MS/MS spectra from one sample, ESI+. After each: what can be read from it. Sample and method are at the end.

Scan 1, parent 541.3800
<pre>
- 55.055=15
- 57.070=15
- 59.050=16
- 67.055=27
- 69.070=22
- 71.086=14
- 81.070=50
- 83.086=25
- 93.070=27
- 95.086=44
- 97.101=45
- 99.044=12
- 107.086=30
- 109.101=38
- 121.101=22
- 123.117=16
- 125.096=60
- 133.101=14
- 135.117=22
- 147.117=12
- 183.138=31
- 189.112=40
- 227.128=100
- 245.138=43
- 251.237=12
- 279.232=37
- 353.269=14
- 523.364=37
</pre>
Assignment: Fragments with one fitting formula: 147.117 C11H15+, 135.117 C10H15+, 123.117 C9H15+, 109.101 C8H13+, 107.086 C8H11+, 99.044 C5H7O2+, 97.101 C7H13+, 95.086 C7H11+, 93.070 C7H9+, 83.086 C6H11+, 81.070 C6H9+, 71.086 C5H11+, 69.070 C5H9+, 67.055 C5H7+, 59.050 C3H7O+, 57.070 C4H9+, 55.055 C4H7+. Elutes at 5.5 min.

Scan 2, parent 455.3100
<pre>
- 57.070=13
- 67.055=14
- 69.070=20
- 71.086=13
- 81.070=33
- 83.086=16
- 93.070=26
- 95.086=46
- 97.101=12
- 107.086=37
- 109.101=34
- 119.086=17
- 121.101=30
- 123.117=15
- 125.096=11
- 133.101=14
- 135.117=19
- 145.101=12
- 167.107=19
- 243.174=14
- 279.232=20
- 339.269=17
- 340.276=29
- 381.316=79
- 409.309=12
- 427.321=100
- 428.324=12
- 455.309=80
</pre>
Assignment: Fragments with one fitting formula: 145.101 C11H13+, 135.117 C10H15+, 123.117 C9H15+, 119.086 C9H11+, 109.101 C8H13+, 107.086 C8H11+, 97.101 C7H13+, 95.086 C7H11+, 93.070 C7H9+, 83.086 C6H11+, 81.070 C6H9+, 71.086 C5H11+, 69.070 C5H9+, 67.055 C5H7+, 57.070 C4H9+. Elutes at 5.4 min.

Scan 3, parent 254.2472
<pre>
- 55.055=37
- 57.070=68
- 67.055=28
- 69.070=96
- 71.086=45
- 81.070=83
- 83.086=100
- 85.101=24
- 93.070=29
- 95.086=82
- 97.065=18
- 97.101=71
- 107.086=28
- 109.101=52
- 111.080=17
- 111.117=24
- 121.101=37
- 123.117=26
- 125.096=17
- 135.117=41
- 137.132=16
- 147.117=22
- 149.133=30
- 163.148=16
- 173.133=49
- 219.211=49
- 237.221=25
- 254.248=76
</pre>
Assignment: Likely formula C16H31NO ([M+H]+, ion C16H32NO+). Class: Fatty Acyls. Elutes at 5.5 min.
Fragment ions: m/z 55.055 C4H7+; m/z 57.070 C4H9+; m/z 67.055 C5H7+; m/z 69.070 C5H9+; m/z 71.086 C5H11+; m/z 81.070 C6H9+; m/z 83.086 C6H11+; m/z 85.101 C6H13+; m/z 93.070 C7H9+; m/z 95.086 C7H11+; m/z 97.065 C6H9O+; m/z 97.101 C7H13+; m/z 107.086 C8H11+; m/z 109.101 C8H13+; m/z 111.080 C7H11O+; m/z 111.117 C8H15+; m/z 123.117 C9H15+; m/z 135.117 C10H15+; m/z 137.132 C10H17+; m/z 219.211 C16H27+ (H2O + NH3 lost); m/z 237.221 C16H29O+ (NH3 lost); m/z 254.248 precursor

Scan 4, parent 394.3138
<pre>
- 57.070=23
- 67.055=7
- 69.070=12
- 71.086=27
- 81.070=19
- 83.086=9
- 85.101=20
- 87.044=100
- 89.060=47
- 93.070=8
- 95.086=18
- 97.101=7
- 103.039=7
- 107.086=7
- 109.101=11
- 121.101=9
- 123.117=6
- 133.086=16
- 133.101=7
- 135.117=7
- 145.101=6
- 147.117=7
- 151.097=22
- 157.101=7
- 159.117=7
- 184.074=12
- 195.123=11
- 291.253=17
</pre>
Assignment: Tentative composition C20H44NO6+. Elutes at 5.5 min.
Fragment ions: m/z 57.070 C4H9+; m/z 67.055 C5H7+; m/z 69.070 C5H9+; m/z 71.086 C5H11+; m/z 81.070 C6H9+; m/z 83.086 C6H11+; m/z 85.101 C6H13+; m/z 87.044 C4H7O2+; m/z 89.060 C4H9O2+; m/z 93.070 C7H9+; m/z 95.086 C7H11+; m/z 97.101 C7H13+; m/z 103.039 C4H7O3+; m/z 107.086 C8H11+; m/z 109.101 C8H13+; m/z 123.117 C9H15+; m/z 135.117 C10H15+; m/z 145.101 C11H13+; m/z 147.117 C11H15+; m/z 151.097 C6H15O4+; m/z 157.101 C12H13+; m/z 159.117 C12H15+; m/z 195.123 C8H19O5+; m/z 291.253 C16H35O4+
Ranked candidates for C20H40O6 [M+NH4]+: methyl 3-[2-[2-(2-decoxyethoxy)ethoxy]ethoxy]propanoate, CCCCCCCCCCOCCOCCOCCOCCC(=O)OC: 0.27; 4-[2-[2-(2-decoxyethoxy)ethoxy]ethoxy]butanoic acid, CCCCCCCCCCOCCOCCOCCOCCCC(=O)O: 0.03; none of these: 0.70

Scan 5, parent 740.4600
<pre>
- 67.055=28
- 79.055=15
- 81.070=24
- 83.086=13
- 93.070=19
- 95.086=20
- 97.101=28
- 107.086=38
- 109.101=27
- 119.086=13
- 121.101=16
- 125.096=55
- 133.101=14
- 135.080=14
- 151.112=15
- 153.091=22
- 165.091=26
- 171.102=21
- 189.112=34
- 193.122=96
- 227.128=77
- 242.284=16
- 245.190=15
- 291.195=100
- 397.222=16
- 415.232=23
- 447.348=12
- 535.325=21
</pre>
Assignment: Fragments with one fitting formula: 171.102 C9H15O3+, 119.086 C9H11+, 109.101 C8H13+, 107.086 C8H11+, 97.101 C7H13+, 95.086 C7H11+, 93.070 C7H9+, 83.086 C6H11+, 81.070 C6H9+, 79.055 C6H7+, 67.055 C5H7+. Ranked ion formulas (unconfirmed): C39H66NO12+ (100% of fragment height). Elutes at 5.5 min.

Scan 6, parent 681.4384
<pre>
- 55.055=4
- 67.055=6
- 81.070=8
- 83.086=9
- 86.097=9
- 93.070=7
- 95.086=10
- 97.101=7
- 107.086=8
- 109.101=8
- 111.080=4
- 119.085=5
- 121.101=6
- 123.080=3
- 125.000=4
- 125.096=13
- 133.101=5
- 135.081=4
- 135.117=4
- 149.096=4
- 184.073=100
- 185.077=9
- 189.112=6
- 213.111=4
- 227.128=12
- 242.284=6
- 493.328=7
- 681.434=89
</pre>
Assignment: Fragments with one fitting formula: 109.101 C8H13+, 107.086 C8H11+, 97.101 C7H13+, 95.086 C7H11+, 93.070 C7H9+, 86.097 C5H12N+, 83.086 C6H11+, 81.070 C6H9+, 67.055 C5H7+. Elutes at 5.5 min.

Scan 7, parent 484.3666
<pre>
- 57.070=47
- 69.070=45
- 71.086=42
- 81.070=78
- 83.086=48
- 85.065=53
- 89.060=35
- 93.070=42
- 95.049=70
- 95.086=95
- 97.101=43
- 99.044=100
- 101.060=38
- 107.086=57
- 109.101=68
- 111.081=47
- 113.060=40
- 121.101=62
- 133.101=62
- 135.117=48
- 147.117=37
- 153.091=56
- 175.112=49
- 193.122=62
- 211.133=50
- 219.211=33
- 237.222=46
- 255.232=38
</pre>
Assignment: Fragments with one fitting formula: 147.117 C11H15+, 135.117 C10H15+, 111.081 C7H11O+, 109.101 C8H13+, 107.086 C8H11+, 101.060 C5H9O2+, 99.044 C5H7O2+, 97.101 C7H13+, 95.086 C7H11+, 95.049 C6H7O+, 93.070 C7H9+, 89.060 C4H9O2+, 85.065 C5H9O+, 83.086 C6H11+, 81.070 C6H9+, 71.086 C5H11+, 69.070 C5H9+, 57.070 C4H9+. Commonly read as 89.060 (polyethylene glycol unit), though other structures fit. Elutes at 5.5 min.

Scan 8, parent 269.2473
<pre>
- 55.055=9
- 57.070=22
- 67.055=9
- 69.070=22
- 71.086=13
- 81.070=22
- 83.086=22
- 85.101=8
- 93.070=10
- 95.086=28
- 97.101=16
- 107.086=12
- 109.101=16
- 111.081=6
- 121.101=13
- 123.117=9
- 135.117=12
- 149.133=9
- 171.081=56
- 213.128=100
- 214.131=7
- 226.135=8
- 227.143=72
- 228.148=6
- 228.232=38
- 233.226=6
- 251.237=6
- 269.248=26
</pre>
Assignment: The ion is C17H33O2+. Elutes at 5.4 min.

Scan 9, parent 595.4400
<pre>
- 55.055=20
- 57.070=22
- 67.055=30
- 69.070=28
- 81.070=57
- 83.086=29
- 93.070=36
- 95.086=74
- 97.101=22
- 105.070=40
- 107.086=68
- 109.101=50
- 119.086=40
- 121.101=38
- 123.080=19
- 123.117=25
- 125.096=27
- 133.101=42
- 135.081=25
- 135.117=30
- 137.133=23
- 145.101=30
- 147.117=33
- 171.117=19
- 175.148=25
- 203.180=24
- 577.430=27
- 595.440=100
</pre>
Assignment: Losses from the precursor: H2O to 577.430. Ranked ion formulas (unconfirmed): C31H63O10+ (100% of fragment height); C35H63O5S+ (100% of fragment height). Top candidate: [M+H]+ of C31H62O10. Under C31H63O10+: peaks explained: 577.430 C31H61O9+, 203.180 C15H23+, 175.148 C13H19+, 171.117 C13H15+, 147.117 C11H15+, 145.101 C11H13+, 137.133 C10H17+, 135.117 C10H15+, 123.117 C9H15+, 119.086 C9H11+, 109.101 C8H13+, 107.086 C8H11+, 105.070 C8H9+, 97.101 C7H13+, 95.086 C7H11+, 93.070 C7H9+, 83.086 C6H11+, 81.070 C6H9+, 69.070 C5H9+, 67.055 C5H7+, 57.070 C4H9+, 55.055 C4H7+. Elutes at 5.5 min.

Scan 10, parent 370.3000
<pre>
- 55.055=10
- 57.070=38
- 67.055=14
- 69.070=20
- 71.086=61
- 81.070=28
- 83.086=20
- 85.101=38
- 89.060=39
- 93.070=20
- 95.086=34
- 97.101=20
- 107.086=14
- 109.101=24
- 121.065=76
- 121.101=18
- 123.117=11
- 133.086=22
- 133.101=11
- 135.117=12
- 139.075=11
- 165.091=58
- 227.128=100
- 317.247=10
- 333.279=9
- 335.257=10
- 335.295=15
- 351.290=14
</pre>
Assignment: Fragments with one fitting formula: 135.117 C10H15+, 123.117 C9H15+, 121.065 C8H9O+, 109.101 C8H13+, 107.086 C8H11+, 97.101 C7H13+, 95.086 C7H11+, 93.070 C7H9+, 89.060 C4H9O2+, 85.101 C6H13+, 83.086 C6H11+, 81.070 C6H9+, 71.086 C5H11+, 69.070 C5H9+, 67.055 C5H7+, 57.070 C4H9+, 55.055 C4H7+. Commonly read as 89.060 (polyethylene glycol unit), though other structures fit. Elutes at 5.4 min.

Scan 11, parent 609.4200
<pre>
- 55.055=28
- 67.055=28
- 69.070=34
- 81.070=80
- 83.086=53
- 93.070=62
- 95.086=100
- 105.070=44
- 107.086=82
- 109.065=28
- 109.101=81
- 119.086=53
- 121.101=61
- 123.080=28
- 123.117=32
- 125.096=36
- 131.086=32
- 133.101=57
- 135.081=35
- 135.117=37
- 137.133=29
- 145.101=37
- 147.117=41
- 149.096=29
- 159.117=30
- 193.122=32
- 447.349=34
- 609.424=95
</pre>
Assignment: Tentative composition C31H61O11+. Another ion of the same compound would help confirm this. Elutes at 5.4 min.
Fragment ions: m/z 55.055 C4H7+; m/z 67.055 C5H7+; m/z 69.070 C5H9+; m/z 81.070 C6H9+; m/z 83.086 C6H11+; m/z 93.070 C7H9+; m/z 95.086 C7H11+; m/z 105.070 C8H9+; m/z 107.086 C8H11+; m/z 109.065 C7H9O+; m/z 109.101 C8H13+; m/z 119.086 C9H11+; m/z 123.117 C9H15+; m/z 131.086 C10H11+; m/z 135.117 C10H15+; m/z 137.133 C10H17+; m/z 145.101 C11H13+; m/z 147.117 C11H15+; m/z 149.096 C10H13O+; m/z 159.117 C12H15+; m/z 193.122 C12H17O2+; m/z 447.349 C28H47O4+; m/z 609.424 precursor

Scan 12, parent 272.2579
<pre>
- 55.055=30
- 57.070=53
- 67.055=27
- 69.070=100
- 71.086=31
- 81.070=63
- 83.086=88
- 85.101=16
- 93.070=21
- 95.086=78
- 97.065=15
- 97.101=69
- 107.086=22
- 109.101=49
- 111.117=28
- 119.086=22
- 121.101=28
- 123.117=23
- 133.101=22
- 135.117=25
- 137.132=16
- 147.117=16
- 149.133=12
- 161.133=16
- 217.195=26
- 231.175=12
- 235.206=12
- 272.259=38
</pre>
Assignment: Likely formula C16H30O2 ([M+NH4]+, ion C16H34NO2+). Elutes at 5.5 min.
Fragment ions: m/z 55.055 C4H7+; m/z 57.070 C4H9+; m/z 67.055 C5H7+; m/z 69.070 C5H9+; m/z 71.086 C5H11+; m/z 81.070 C6H9+; m/z 83.086 C6H11+; m/z 85.101 C6H13+; m/z 93.070 C7H9+; m/z 95.086 C7H11+; m/z 97.065 C6H9O+; m/z 97.101 C7H13+; m/z 107.086 C8H11+; m/z 109.101 C8H13+; m/z 111.117 C8H15+; m/z 119.086 C9H11+; m/z 123.117 C9H15+; m/z 135.117 C10H15+; m/z 137.132 C10H17+; m/z 147.117 C11H15+; m/z 149.133 C11H17+; m/z 272.259 precursor

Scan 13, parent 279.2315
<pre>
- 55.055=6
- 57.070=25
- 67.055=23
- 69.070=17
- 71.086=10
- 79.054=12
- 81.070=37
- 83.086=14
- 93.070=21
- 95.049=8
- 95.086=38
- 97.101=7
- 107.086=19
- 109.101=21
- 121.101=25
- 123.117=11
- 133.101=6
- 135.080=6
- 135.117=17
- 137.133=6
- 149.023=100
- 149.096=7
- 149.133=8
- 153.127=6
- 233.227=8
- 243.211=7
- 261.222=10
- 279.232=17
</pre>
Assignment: The ion is C18H31O2+. Class: Fatty Acyls. Possibly formed in the source. Elutes at 5.4 min.
Fragment ions: m/z 55.055 C4H7+; m/z 57.070 C4H9+; m/z 67.055 C5H7+; m/z 69.070 C5H9+; m/z 71.086 C5H11+; m/z 79.054 C6H7+; m/z 81.070 C6H9+; m/z 83.086 C6H11+; m/z 93.070 C7H9+; m/z 95.049 C6H7O+; m/z 95.086 C7H11+; m/z 97.101 C7H13+; m/z 107.086 C8H11+; m/z 109.101 C8H13+; m/z 123.117 C9H15+; m/z 135.117 C10H15+; m/z 137.133 C10H17+; m/z 149.096 C10H13O+; m/z 149.133 C11H17+; m/z 153.127 C10H17O+; m/z 233.227 C17H29+ (CH2O2 lost); m/z 243.211 C18H27+ (2 H2O lost); m/z 261.222 C18H29O+ (H2O lost); m/z 279.232 precursor

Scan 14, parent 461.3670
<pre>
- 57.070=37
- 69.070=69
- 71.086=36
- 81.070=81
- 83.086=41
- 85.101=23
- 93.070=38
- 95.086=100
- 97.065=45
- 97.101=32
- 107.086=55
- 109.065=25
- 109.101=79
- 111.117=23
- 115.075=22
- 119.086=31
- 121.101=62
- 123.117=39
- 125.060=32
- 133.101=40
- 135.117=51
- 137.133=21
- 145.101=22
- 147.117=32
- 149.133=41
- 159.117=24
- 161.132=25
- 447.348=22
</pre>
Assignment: Fragments with one fitting formula: 161.132 C12H17+, 159.117 C12H15+, 149.133 C11H17+, 147.117 C11H15+, 145.101 C11H13+, 137.133 C10H17+, 135.117 C10H15+, 125.060 C7H9O2+, 123.117 C9H15+, 119.086 C9H11+, 115.075 C6H11O2+, 111.117 C8H15+, 109.101 C8H13+, 109.065 C7H9O+, 107.086 C8H11+, 97.101 C7H13+, 97.065 C6H9O+, 95.086 C7H11+, 93.070 C7H9+, 85.101 C6H13+, 83.086 C6H11+, 81.070 C6H9+, 71.086 C5H11+, 69.070 C5H9+, 57.070 C4H9+. Ranked ion formulas (unconfirmed): C26H53O4S+ (100% of fragment height). Elutes at 5.5 min.

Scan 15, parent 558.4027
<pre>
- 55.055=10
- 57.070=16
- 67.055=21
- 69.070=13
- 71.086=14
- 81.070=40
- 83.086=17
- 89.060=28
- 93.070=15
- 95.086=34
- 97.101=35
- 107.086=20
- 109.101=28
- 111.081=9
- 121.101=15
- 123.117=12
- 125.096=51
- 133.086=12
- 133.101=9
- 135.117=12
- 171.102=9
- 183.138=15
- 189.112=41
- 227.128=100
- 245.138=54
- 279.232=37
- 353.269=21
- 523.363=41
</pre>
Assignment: Tentative composition C30H56NO8+. Elutes at 5.4 min.
Fragment ions: m/z 55.055 C4H7+; m/z 57.070 C4H9+; m/z 67.055 C5H7+; m/z 69.070 C5H9+; m/z 71.086 C5H11+; m/z 81.070 C6H9+; m/z 83.086 C6H11+; m/z 93.070 C7H9+; m/z 95.086 C7H11+; m/z 97.101 C7H13+; m/z 107.086 C8H11+; m/z 109.101 C8H13+; m/z 111.081 C7H11O+; m/z 123.117 C9H15+; m/z 135.117 C10H15+; m/z 171.102 C9H15O3+; m/z 183.138 C11H19O2+; m/z 189.112 C9H17O4+; m/z 227.128 C12H19O4+; m/z 245.138 C12H21O5+; m/z 279.232 C18H31O2+; m/z 353.269 C21H37O4+; m/z 523.363 C30H51O7+ (H2O + NH3 lost)

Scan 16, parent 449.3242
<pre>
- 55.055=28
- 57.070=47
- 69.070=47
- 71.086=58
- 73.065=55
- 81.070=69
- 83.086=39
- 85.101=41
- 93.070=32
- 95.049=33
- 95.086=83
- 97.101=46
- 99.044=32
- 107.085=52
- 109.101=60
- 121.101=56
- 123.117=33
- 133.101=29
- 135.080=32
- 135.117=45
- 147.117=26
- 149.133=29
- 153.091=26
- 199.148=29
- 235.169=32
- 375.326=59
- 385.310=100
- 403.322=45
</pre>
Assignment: Tentative composition C27H45O5+. This scan alone may not settle the call. Elutes at 5.5 min.
Fragment ions: m/z 55.055 C4H7+; m/z 57.070 C4H9+; m/z 69.070 C5H9+; m/z 71.086 C5H11+; m/z 73.065 C4H9O+; m/z 81.070 C6H9+; m/z 83.086 C6H11+; m/z 85.101 C6H13+; m/z 93.070 C7H9+; m/z 95.049 C6H7O+; m/z 95.086 C7H11+; m/z 97.101 C7H13+; m/z 99.044 C5H7O2+; m/z 107.085 C8H11+; m/z 109.101 C8H13+; m/z 123.117 C9H15+; m/z 135.117 C10H15+; m/z 147.117 C11H15+; m/z 149.133 C11H17+; m/z 153.091 C9H13O2+; m/z 199.148 C15H19+; m/z 235.169 C15H23O2+; m/z 375.326 C25H43O2+ (C2H2O3 lost); m/z 385.310 C26H41O2+ (CH2O2 + H2O lost); m/z 403.322 C26H43O3+ (CH2O2 lost)

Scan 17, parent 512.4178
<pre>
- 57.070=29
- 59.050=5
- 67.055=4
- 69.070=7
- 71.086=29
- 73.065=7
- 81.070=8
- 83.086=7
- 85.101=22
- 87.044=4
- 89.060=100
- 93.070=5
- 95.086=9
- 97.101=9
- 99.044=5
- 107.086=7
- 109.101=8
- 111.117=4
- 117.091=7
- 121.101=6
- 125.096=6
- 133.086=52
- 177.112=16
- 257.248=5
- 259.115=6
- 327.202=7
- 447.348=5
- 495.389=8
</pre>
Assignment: Tentatively Dodecylheptaglycol, CCCCCCCCCCCCOCCOCCOCCOCCOCCOCCOCCO or a related isomer (C26H54O8, [M+NH4]+). Class: Organooxygen compounds. Elutes at 5.5 min.
Fragment ions: m/z 57.070 C4H9+; m/z 59.050 C3H7O+; m/z 67.055 C5H7+; m/z 69.070 C5H9+; m/z 71.086 C5H11+; m/z 73.065 C4H9O+; m/z 81.070 C6H9+; m/z 83.086 C6H11+; m/z 85.101 C6H13+; m/z 89.060 C4H9O2+; m/z 93.070 C7H9+; m/z 95.086 C7H11+; m/z 97.101 C7H13+; m/z 99.044 C5H7O2+; m/z 107.086 C8H11+; m/z 109.101 C8H13+; m/z 111.117 C8H15+; m/z 117.091 C6H13O2+; m/z 177.112 C8H17O4+; m/z 257.248 C16H33O2+; m/z 327.202 C14H31O8+; m/z 495.389 C26H55O8+ (NH3 lost)
Ranked candidates for C26H54O8 [M+NH4]+: Dodecylheptaglycol, CCCCCCCCCCCCOCCOCCOCCOCCOCCOCCOCCO: 0.51; none of these: 0.49

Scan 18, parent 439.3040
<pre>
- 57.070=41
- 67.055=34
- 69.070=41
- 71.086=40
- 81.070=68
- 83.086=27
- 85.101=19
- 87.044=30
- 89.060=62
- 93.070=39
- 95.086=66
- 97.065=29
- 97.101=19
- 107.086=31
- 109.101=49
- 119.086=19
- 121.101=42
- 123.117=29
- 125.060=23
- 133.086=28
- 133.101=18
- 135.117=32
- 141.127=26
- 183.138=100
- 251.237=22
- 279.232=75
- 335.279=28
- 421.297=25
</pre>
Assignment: Ranked ion formulas (unconfirmed): C25H43O6+ (100% of fragment height). Under C25H43O6+: peaks explained: 421.297 C25H41O5+, 335.279 C18H39O5+, 279.232 C18H31O2+, 251.237 C17H31O+, 183.138 C11H19O2+, 141.127 C9H17O+, 135.117 C10H15+, 125.060 C7H9O2+, 123.117 C9H15+, 119.086 C9H11+, 109.101 C8H13+, 107.086 C8H11+, 97.101 C7H13+, 97.065 C6H9O+, 95.086 C7H11+, 93.070 C7H9+, 87.044 C4H7O2+, 85.101 C6H13+, 83.086 C6H11+, 81.070 C6H9+, 71.086 C5H11+, 69.070 C5H9+, 67.055 C5H7+, 57.070 C4H9+. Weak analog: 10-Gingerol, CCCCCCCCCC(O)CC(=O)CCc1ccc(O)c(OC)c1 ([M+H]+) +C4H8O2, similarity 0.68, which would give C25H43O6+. Elutes at 5.4 min.

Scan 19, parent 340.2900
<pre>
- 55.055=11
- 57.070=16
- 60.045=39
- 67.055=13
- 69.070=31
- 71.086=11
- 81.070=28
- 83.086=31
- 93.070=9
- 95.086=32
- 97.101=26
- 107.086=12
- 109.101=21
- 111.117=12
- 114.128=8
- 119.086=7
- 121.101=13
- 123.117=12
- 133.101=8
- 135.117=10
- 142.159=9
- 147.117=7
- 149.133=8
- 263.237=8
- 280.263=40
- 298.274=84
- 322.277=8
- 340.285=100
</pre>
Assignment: Fragments with one fitting formula: 135.117 C10H15+, 123.117 C9H15+, 119.086 C9H11+, 114.128 C7H16N+, 111.117 C8H15+, 109.101 C8H13+, 107.086 C8H11+, 97.101 C7H13+, 95.086 C7H11+, 93.070 C7H9+, 83.086 C6H11+, 81.070 C6H9+, 71.086 C5H11+, 69.070 C5H9+, 67.055 C5H7+, 60.045 C2H6NO+, 57.070 C4H9+, 55.055 C4H7+. Elutes at 5.5 min.

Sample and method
Organism or sample type: Homo sapiens
Acquired on: Q Exactive
Extract: ethanol-water (9:1)
Method: C18 positive ESI, Q Exactive
Material: oral cavity
Clinical group: healthy
Title: Amerindians UrbanizationGradient
Accession: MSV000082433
